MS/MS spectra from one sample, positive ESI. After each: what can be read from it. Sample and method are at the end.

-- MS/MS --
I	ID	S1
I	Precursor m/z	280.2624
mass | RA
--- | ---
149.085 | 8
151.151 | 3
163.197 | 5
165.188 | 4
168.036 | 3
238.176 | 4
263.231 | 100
Composition C18H34NO+; not identified further. This scan alone may not settle the call. Some main peaks are unassigned, so the spectrum may be mixed. RT 74.2 min.

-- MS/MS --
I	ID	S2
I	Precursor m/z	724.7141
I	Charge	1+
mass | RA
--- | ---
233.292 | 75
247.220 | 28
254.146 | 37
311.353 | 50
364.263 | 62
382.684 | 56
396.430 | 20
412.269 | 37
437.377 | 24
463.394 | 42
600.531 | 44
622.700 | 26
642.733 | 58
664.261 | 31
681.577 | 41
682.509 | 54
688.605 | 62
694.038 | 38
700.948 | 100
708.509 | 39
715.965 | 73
Ion formula probably C46H94NO4+. This scan alone may not settle the call. RT 72.0 min.

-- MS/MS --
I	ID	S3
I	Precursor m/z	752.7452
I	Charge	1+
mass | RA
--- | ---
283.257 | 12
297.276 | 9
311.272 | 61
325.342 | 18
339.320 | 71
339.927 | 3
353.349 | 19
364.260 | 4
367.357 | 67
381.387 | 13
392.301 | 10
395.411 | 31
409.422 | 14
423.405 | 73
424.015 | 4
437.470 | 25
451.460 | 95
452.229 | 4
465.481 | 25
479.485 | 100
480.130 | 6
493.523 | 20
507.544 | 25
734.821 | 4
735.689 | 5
Ion formula probably C48H98NO4+. This scan alone may not settle the call. RT 72.8 min.

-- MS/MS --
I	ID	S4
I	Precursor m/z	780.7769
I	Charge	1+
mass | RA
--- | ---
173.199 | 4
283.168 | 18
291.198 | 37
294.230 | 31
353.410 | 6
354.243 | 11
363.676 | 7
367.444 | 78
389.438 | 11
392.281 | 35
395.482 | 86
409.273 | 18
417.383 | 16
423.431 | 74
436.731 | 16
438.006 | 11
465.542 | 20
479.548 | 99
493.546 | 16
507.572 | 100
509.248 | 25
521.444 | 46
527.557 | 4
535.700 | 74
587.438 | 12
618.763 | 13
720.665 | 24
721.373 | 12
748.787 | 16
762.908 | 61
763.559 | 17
Ion formula probably C50H102NO4+. This scan alone may not settle the call. Some main peaks are unassigned, so the spectrum may be mixed. RT 73.6 min.

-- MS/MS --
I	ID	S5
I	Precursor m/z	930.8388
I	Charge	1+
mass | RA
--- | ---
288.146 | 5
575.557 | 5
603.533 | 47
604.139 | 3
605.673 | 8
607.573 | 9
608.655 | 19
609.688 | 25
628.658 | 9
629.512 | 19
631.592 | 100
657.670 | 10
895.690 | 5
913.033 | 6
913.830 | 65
Ion formula probably C59H110NO6+. The selected precursor is its M+2 isotope peak. RT 72.3 min.

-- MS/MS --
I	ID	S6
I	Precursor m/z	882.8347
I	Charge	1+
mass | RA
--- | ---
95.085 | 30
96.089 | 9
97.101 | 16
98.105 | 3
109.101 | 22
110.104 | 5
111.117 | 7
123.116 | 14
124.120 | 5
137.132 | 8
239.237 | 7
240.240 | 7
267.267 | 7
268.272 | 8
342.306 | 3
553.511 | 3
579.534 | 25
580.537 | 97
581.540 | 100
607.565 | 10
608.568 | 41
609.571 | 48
Ion formula probably C55H110NO6+. The selected precursor is its M+2 isotope peak. RT 72.8 min.

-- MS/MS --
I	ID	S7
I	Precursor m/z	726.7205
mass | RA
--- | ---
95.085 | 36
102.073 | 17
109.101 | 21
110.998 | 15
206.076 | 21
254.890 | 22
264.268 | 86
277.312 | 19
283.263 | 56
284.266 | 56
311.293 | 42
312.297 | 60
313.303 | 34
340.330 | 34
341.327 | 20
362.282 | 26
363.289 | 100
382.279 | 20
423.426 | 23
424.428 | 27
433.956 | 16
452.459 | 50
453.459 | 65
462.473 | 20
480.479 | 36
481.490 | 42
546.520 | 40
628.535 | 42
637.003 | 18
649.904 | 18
Small ions: 109.101 C8H13+, 95.085 C7H11+. No formula scored well. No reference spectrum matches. RT 72.1 min.

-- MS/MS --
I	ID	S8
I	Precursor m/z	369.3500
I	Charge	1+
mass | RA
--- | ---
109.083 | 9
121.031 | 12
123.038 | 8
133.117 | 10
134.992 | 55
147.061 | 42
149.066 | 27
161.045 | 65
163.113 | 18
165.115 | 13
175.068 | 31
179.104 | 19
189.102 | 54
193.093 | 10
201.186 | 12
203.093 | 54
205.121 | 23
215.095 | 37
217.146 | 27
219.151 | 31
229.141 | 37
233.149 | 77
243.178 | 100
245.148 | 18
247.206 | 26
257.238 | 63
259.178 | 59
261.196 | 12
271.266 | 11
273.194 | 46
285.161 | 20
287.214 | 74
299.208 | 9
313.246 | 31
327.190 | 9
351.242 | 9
Composition C27H45+; not identified further. This scan alone may not settle the call. Some main peaks are unassigned, so the spectrum may be mixed. RT 73.1 min.

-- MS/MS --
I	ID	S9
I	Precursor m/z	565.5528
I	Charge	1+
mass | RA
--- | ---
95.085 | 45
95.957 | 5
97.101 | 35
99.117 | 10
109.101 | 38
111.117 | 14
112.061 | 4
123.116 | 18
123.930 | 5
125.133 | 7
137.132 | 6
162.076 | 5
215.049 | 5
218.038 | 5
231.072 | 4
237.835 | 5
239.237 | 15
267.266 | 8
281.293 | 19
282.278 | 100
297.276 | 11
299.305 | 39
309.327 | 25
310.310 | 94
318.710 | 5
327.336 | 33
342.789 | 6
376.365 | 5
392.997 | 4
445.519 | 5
Ion formula probably C37H73O3+. This scan alone may not settle the call. RT 73.4 min.

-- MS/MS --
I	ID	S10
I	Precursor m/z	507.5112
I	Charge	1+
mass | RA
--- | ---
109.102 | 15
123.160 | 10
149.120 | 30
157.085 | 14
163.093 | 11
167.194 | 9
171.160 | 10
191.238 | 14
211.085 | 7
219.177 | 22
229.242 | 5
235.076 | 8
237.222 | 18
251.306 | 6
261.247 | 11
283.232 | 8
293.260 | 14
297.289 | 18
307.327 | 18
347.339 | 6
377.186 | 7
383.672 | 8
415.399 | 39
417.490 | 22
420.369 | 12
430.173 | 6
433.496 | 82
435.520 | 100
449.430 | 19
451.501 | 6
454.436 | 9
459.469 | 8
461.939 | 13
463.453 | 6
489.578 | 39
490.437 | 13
Ion formula probably C34H67O2+. This scan alone may not settle the call. RT 72.3 min.

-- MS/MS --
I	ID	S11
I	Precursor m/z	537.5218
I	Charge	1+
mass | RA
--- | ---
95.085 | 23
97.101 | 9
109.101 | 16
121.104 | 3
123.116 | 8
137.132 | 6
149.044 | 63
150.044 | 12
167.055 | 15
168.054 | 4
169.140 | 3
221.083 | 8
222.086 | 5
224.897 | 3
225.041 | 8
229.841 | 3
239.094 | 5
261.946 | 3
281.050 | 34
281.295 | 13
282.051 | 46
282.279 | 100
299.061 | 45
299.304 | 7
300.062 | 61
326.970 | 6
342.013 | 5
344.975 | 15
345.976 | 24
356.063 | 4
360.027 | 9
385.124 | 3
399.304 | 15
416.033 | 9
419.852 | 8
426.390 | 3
Small ions: 137.132 C10H17+, 123.116 C9H15+, 109.101 C8H13+, 97.101 C7H13+, 95.085 C7H11+. No formula scored well. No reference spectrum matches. RT 72.8 min.

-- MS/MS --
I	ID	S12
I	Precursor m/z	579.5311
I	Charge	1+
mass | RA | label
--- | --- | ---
95.086 | 46 | C7H11+
96.089 | 3 | 
97.101 | 21 | C7H13+
109.101 | 36 | C8H13+
110.104 | 2 | 
111.117 | 11 | C8H15+
123.117 | 24 | C9H15+
124.120 | 2 | 
125.132 | 4 | C9H17+
137.132 | 12 | C10H17+
151.148 | 5 | C11H19+
165.164 | 3 | C12H21+
179.179 | 2 | 
221.226 | 4 | C16H29+
239.237 | 16 | C16H31O+
240.240 | 2 | 
249.258 | 3 | C18H33+
267.268 | 10 | C18H35O+
579.534 | 100 | C37H71O4+ (precursor)
Ion formula probably C37H71O4+. RT 72.2 min.

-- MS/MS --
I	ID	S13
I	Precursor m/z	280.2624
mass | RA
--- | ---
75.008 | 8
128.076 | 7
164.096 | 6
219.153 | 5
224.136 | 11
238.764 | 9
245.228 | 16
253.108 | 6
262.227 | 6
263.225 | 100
Ion formula probably C18H34NO+. RT 73.2 min.

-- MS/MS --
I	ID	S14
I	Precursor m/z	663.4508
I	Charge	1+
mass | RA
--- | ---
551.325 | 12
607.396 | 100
Composition C42H64O4P+; not identified further. This scan alone may not settle the call. RT 72.6 min.

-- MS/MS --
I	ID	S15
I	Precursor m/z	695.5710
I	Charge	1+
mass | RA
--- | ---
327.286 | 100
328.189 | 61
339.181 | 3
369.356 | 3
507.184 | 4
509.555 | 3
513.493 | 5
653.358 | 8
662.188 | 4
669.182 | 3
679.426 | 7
Composition C47H76NaO2+; not identified further. This scan alone may not settle the call. Some main peaks are unassigned, so the spectrum may be mixed. RT 72.7 min.

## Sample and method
Sample origin: Mus musculus
Instrument: LTQ Orbitrap Velos
Preparation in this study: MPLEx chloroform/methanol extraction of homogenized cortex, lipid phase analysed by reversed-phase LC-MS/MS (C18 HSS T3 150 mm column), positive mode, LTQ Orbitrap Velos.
Treatment: wild-type West Nile virus
Method: LC-MS/MS lipidomics, positive mode, C18 150 mm
Time: 2 days
Extract: MPLEx chloroform/methanol, lipid phase
Material: brain cortex
Strain: C57BL/6J
Dataset: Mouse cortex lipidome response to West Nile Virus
Keywords: omics, lipidomics, WNV
Accession: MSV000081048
